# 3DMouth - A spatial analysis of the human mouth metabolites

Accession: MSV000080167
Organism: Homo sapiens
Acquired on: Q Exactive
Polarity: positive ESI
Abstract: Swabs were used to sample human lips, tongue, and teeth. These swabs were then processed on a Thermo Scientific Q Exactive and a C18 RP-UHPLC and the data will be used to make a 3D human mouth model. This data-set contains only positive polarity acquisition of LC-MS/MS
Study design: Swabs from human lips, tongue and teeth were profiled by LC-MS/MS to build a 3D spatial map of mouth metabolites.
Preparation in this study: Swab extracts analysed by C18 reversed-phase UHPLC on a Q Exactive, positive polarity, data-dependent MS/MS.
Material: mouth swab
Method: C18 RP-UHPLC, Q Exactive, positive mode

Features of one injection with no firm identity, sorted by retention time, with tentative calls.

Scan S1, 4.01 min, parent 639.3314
#1 mass=639.334, height=999 = C28H56KO13+ (precursor)
#2 mass=219.077, height=7 = C11H16KO2+
#3 mass=217.110, height=5
#4 mass=155.070, height=9
Interpretation: C28H56KO13+; most likely C28H56O13 as [M+K]+. No structure assigned. This ion alone may not settle the call. Estimated probability 0.86.

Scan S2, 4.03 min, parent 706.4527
#1 mass=706.457, height=110 = C32H68NO15+ (precursor)
#2 mass=147.101, height=246 = C7H15O3+
#3 mass=133.086, height=134
#4 mass=117.091, height=100 = C6H13O2+
#5 mass=104.079, height=58
#6 mass=103.076, height=999 = C5H11O2+
#7 mass=89.060, height=277 = C4H9O2+
#8 mass=87.044, height=107 = C4H7O2+
Interpretation: Tentative composition C32H68NO15+. Estimated probability 0.78.
Structure candidates for C32H64O15 [M+NH4]+, most likely first: C=CCOCCOCCOCCOCCOCCOCCOCCOCCOCCOCCOCCOCCOCCOCCOC (0.30); COCCOCCOCCOCCOCCOCCOCCOCCOCCOCCOCCOCCOCCOC1CCCCO1 (in silico) (0.03); C=C(C)OCCOCCOCCOCCOCCOCCOCCOCCOCCOCCOCCOCCOCCOCCOC (in silico) (0.03); none of these (0.64)

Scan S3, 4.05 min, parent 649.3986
#1 mass=177.112, height=118 = C8H17O4+
#2 mass=147.101, height=276 = C7H15O3+
#3 mass=134.089, height=41
#4 mass=133.086, height=549
#5 mass=131.070, height=42 = C6H11O3+
#6 mass=117.091, height=62 = C6H13O2+
#7 mass=107.070, height=41 = C4H11O3+
#8 mass=104.079, height=60
#9 mass=103.076, height=985 = C5H11O2+
#10 mass=90.063, height=48
#11 mass=89.060, height=999 = C4H9O2+
#12 mass=87.045, height=166 = C4H7O2+
Interpretation: [M+H]+ of C29H60O15; best candidate, uncertain: COCCOCCOCCOCCOCCOCCOCCOCCOCCOCCOCCOCCOCCOCCO. Estimated probability 0.56.
Structure candidates for C29H60O15 [M+H]+, most likely first: COCCOCCOCCOCCOCCOCCOCCOCCOCCOCCOCCOCCOCCOCCO (0.56); none of these (0.44)

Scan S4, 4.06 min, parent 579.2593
#1 mass=434.209, height=61
#2 mass=433.206, height=218 = C20H33O10+
#3 mass=389.180, height=157 = C18H29O9+
#4 mass=345.154, height=64 = C16H25O8+
#5 mass=261.133, height=40 = C12H21O6+
#6 mass=218.110, height=86
#7 mass=217.107, height=723 = C10H17O5+
#8 mass=199.096, height=50 = C10H15O4+
#9 mass=174.084, height=99
#10 mass=173.081, height=999 = C8H13O4+
#11 mass=156.073, height=85
#12 mass=155.070, height=914
#13 mass=129.055, height=99 = C6H9O3+
#14 mass=111.044, height=245 = C6H7O2+
#15 mass=101.060, height=59 = C5H9O2+
#16 mass=83.050, height=51 = C5H7O+
Interpretation: C26H43O14+; most likely C26H42O14 as [M+H]+. No structure assigned. Estimated probability 0.72.
Structure candidates for C26H42O14 [M+H]+, most likely first: O=C(O)CCCCC(=O)OCCOCCOC(=O)CCCCC(=O)OCCOCCOC(=O)CCCCC(=O)O (in silico) (0.18); none of these (0.82)

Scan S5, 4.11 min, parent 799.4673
#1 mass=799.465, height=999 = C36H72NaO17+ (precursor)
#2 mass=742.423, height=10
#3 mass=741.423, height=27
#4 mass=713.391, height=11
#5 mass=698.405, height=5
#6 mass=697.396, height=13
#7 mass=669.363, height=6 = C29H58NaO15+
#8 mass=625.338, height=9 = C27H54NaO14+
#9 mass=609.344, height=12 = C27H54NaO13+
#10 mass=581.314, height=7 = C25H50NaO13+
#11 mass=565.319, height=5 = C25H50NaO12+
#12 mass=537.287, height=8 = C23H46NaO12+
#13 mass=521.293, height=11 = C23H46NaO11+
#14 mass=493.260, height=6 = C21H42NaO11+
#15 mass=477.266, height=6 = C21H42NaO10+
#16 mass=449.235, height=6 = C19H38NaO10+
#17 mass=433.242, height=9
#18 mass=389.213, height=6
#19 mass=345.188, height=8
#20 mass=301.167, height=8 = C15H25O6+
#21 mass=273.131, height=7
#22 mass=271.151, height=11
#23 mass=257.136, height=10
#24 mass=229.108, height=8 = C11H17O5+
#25 mass=227.125, height=5 = C10H20NaO4+
#26 mass=213.109, height=9 = C9H18NaO4+
#27 mass=199.094, height=9 = C8H16NaO4+
#28 mass=185.078, height=12 = C7H14NaO4+
#29 mass=169.086, height=6
#30 mass=155.070, height=9
#31 mass=141.052, height=7 = C5H10NaO3+
#32 mass=111.042, height=8 = C4H8NaO2+
Interpretation: Tentative composition C36H72NaO17+. Estimated probability 0.58.
Structure candidates for C36H72O17 [M+Na]+, most likely first: C=CCOCCOCCOCCOCCOCCOCCOCCOCCOCCOCCOCCOCCOCCOCCOCCOCCOC (0.42); C=COCCCOCCOCCOCCOCCOCCOCCOCCOCCOCCOCCOCCOCCOCCOCCOCCOC (0.03); none of these (0.55)

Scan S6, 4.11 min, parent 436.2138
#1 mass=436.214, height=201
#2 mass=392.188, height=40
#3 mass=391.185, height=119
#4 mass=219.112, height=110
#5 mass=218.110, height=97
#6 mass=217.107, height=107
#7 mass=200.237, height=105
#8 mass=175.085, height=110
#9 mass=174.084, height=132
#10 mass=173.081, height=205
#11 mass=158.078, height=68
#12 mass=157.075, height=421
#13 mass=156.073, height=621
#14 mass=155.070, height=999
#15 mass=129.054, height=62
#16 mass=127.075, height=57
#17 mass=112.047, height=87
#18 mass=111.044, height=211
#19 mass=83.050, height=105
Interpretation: Likely magnesium adduct ion: MgC16H34N3O9+. Estimated probability 0.76.

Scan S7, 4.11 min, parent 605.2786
#1 mass=605.277, height=163 = C28H45O14+ (precursor)
#2 mass=389.180, height=52 = C18H29O9+
#3 mass=218.110, height=47
#4 mass=217.107, height=364 = C10H17O5+
#5 mass=174.084, height=40
#6 mass=173.081, height=462 = C8H13O4+
#7 mass=156.073, height=93
#8 mass=155.070, height=999
#9 mass=149.071, height=88
#10 mass=147.101, height=91 = C7H15O3+
#11 mass=133.086, height=108
#12 mass=129.055, height=81 = C6H9O3+
#13 mass=127.075, height=54 = C7H11O2+
#14 mass=123.092, height=66
#15 mass=111.044, height=179 = C6H7O2+
#16 mass=103.076, height=243 = C5H11O2+
#17 mass=101.060, height=49 = C5H9O2+
#18 mass=89.060, height=166 = C4H9O2+
#19 mass=83.050, height=91 = C5H7O+
Interpretation: Tentative composition C28H45O14+. A better scan would help confirm this. Estimated probability 0.66.

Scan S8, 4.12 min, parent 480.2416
#1 mass=434.209, height=216
#2 mass=433.206, height=741 = C20H33O10+ loss of CH5NO
#3 mass=389.180, height=103 = C18H29O9+ loss of C3H9NO2
#4 mass=266.079, height=115
#5 mass=218.110, height=47
#6 mass=217.107, height=170 = C10H17O5+
#7 mass=173.081, height=213 = C8H13O4+
#8 mass=157.075, height=49
#9 mass=156.073, height=159
#10 mass=155.070, height=999
#11 mass=129.055, height=40 = C6H9O3+
#12 mass=111.044, height=122 = C6H7O2+
#13 mass=83.050, height=48 = C5H7O+
Interpretation: Tentative composition C21H38NO11+. Estimated probability 0.60.

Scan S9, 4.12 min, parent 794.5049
#1 mass=794.509, height=126 = C36H76NO17+ (precursor)
#2 mass=177.112, height=44 = C8H17O4+
#3 mass=147.101, height=275 = C7H15O3+
#4 mass=133.086, height=184
#5 mass=117.091, height=117 = C6H13O2+
#6 mass=104.079, height=51
#7 mass=103.076, height=999 = C5H11O2+
#8 mass=89.060, height=389 = C4H9O2+
#9 mass=87.044, height=145 = C4H7O2+
Interpretation: Tentative composition C36H76NO17+. Estimated probability 0.78.
Structure candidates for C36H72O17 [M+NH4]+, most likely first: C=CCOCCOCCOCCOCCOCCOCCOCCOCCOCCOCCOCCOCCOCCOCCOCCOCCOC (0.39); C=COCCCOCCOCCOCCOCCOCCOCCOCCOCCOCCOCCOCCOCCOCCOCCOCCOC (0.06); none of these (0.55)

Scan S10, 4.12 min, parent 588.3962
#1 mass=191.127, height=42 = C9H19O4+
#2 mass=173.117, height=228 = C9H17O3+
#3 mass=147.101, height=463 = C7H15O3+
#4 mass=133.086, height=82
#5 mass=131.107, height=55 = C7H15O2+
#6 mass=129.091, height=414 = C7H13O2+
#7 mass=117.091, height=58 = C6H13O2+
#8 mass=104.079, height=57
#9 mass=103.076, height=999 = C5H11O2+
#10 mass=89.060, height=155 = C4H9O2+
#11 mass=87.044, height=363 = C4H7O2+
#12 mass=85.065, height=242 = C5H9O+
Interpretation: C27H58NO12+; most likely C27H54O12 as [M+NH4]+. No structure assigned. Estimated probability 0.88.

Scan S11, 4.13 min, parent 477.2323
#1 mass=477.232, height=169 = C22H37O11+ (precursor)
#2 mass=433.206, height=54 = C20H33O10+ loss of C2H4O
#3 mass=389.180, height=102 = C18H29O9+ loss of C4H8O2
#4 mass=261.133, height=54 = C12H21O6+
#5 mass=217.107, height=217 = C10H17O5+
#6 mass=173.081, height=274 = C8H13O4+
#7 mass=156.073, height=102
#8 mass=155.070, height=999
#9 mass=127.075, height=47 = C7H11O2+
#10 mass=111.044, height=162 = C6H7O2+
#11 mass=83.050, height=66 = C5H7O+
Interpretation: C22H37O11+; most likely C22H36O11 as [M+H]+. No structure assigned. Estimated probability 0.79.
Structure candidates for C22H36O11 [M+H]+, most likely first: O=C1CCCCC(=O)OCCOCCOC(=O)CCCCC(=O)OCCOCCOCCO1 (in silico) (0.20); none of these (0.80)

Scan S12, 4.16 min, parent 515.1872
#1 mass=515.188, height=999 = C22H36KO11+ (precursor)
#2 mass=498.216, height=26
#3 mass=497.213, height=36
#4 mass=489.163, height=33
#5 mass=391.158, height=10 = C17H27O10+
#6 mass=361.116, height=66 = C15H21O10+
#7 mass=325.138, height=13 = C15H26KO5+
#8 mass=317.090, height=21 = C13H17O9+
#9 mass=310.112, height=38
#10 mass=291.074, height=24 = C11H15O9+
#11 mass=282.116, height=16
#12 mass=281.113, height=60 = C13H22KO4+
#13 mass=273.064, height=82 = C11H13O8+
#14 mass=261.133, height=30 = C12H21O6+
#15 mass=255.053, height=19 = C11H11O7+
#16 mass=251.080, height=165 = C9H15O8+
#17 mass=220.079, height=35
#18 mass=219.076, height=154 = C11H16KO2+
#19 mass=218.113, height=20
#20 mass=217.107, height=111 = C10H17O5+
#21 mass=181.038, height=12
#22 mass=177.112, height=13 = C8H17O4+
#23 mass=174.084, height=11
#24 mass=173.081, height=65 = C8H13O4+
#25 mass=163.028, height=33
#26 mass=156.076, height=14
#27 mass=155.070, height=97
#28 mass=149.073, height=14 = C8H14K+
#29 mass=147.101, height=31 = C7H15O3+
#30 mass=133.086, height=47
#31 mass=129.056, height=15 = C6H9O3+
#32 mass=111.044, height=26 = C6H7O2+
#33 mass=107.070, height=38 = C4H11O3+
#34 mass=103.076, height=98 = C5H11O2+
#35 mass=89.060, height=95 = C4H9O2+
#36 mass=87.045, height=18 = C4H7O2+
Interpretation: C22H36KO11+; most likely C22H36O11 as [M+K]+. No structure assigned. This ion alone may not settle the call. Estimated probability 0.89.

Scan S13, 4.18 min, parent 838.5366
#1 mass=838.535, height=147 = C38H80NO18+ (precursor)
#2 mass=393.238, height=71
#3 mass=361.117, height=65
#4 mass=293.149, height=68
#5 mass=251.079, height=77
#6 mass=211.074, height=76 = C14H11O2+
#7 mass=193.061, height=82
#8 mass=177.115, height=59
#9 mass=147.103, height=256 = C7H15O3+
#10 mass=133.086, height=220
#11 mass=117.093, height=116 = C6H13O2+
#12 mass=113.061, height=56 = C6H9O2+
#13 mass=104.080, height=57
#14 mass=103.076, height=999 = C5H11O2+
#15 mass=89.061, height=447 = C4H9O2+
#16 mass=87.045, height=172 = C4H7O2+
#17 mass=83.086, height=57 = C6H11+
Interpretation: C38H80NO18+; most likely C38H76O18 as [M+NH4]+. No structure assigned. Estimated probability 0.74.
Structure candidates for C38H76O18 [M+NH4]+, most likely first: C=CCOCCOCCOCCOCCOCCOCCOCCOCCOCCOCCOCCOCCOCCOCCOCCOCCOCCOC (0.32); C=COCCCOCCOCCOCCOCCOCCOCCOCCOCCOCCOCCOCCOCCOCCOCCOCCOCCOC (0.05); none of these (0.63)

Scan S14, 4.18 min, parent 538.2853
#1 mass=522.262, height=196
#2 mass=521.258, height=571 = C24H41O12+ loss of NH3
#3 mass=477.232, height=93 = C22H37O11+ loss of C2H7NO
#4 mass=433.206, height=109 = C20H33O10+
#5 mass=390.183, height=45
#6 mass=389.180, height=182 = C18H29O9+
#7 mass=345.153, height=50 = C16H25O8+
#8 mass=261.133, height=74 = C12H21O6+
#9 mass=218.110, height=43
#10 mass=217.107, height=355 = C10H17O5+
#11 mass=173.081, height=374 = C8H13O4+
#12 mass=156.073, height=102
#13 mass=155.070, height=999
#14 mass=133.086, height=56
#15 mass=111.044, height=129 = C6H7O2+
#16 mass=89.060, height=110 = C4H9O2+
#17 mass=83.050, height=47 = C5H7O+
Interpretation: C24H44NO12+; most likely C24H40O12 as [M+NH4]+. No structure assigned. Class: Carboxylic acids and derivatives. Estimated probability 0.87.

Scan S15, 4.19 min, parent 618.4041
#1 mass=618.405, height=133 = C28H60NO13+ (precursor)
#2 mass=601.249, height=58
#3 mass=219.076, height=118
#4 mass=217.106, height=56 = C10H17O5+
#5 mass=193.097, height=102
#6 mass=173.081, height=58 = C8H13O4+
#7 mass=155.070, height=190
#8 mass=149.071, height=92
#9 mass=147.101, height=263 = C7H15O3+
#10 mass=133.086, height=117
#11 mass=129.091, height=43 = C7H13O2+
#12 mass=123.091, height=54
#13 mass=117.091, height=82 = C6H13O2+
#14 mass=104.079, height=53
#15 mass=103.076, height=999 = C5H11O2+
#16 mass=89.060, height=235 = C4H9O2+
#17 mass=87.044, height=118 = C4H7O2+
#18 mass=85.065, height=41 = C5H9O+
Interpretation: C28H60NO13+; most likely C28H56O13 as [M+NH4]+. No structure assigned. A better scan would help confirm this. Estimated probability 0.79.
Structure candidates for C28H56O13 [M+NH4]+, most likely first: C=CCOCCOCCOCCOCCOCCOCCOCCOCCOCCOCCOCCOCCOC (0.41); COCCOCCOCCOCCOCCOCCOCCOCCOCCOCCOCCOC1CCCCO1 (0.04); none of these (0.55)
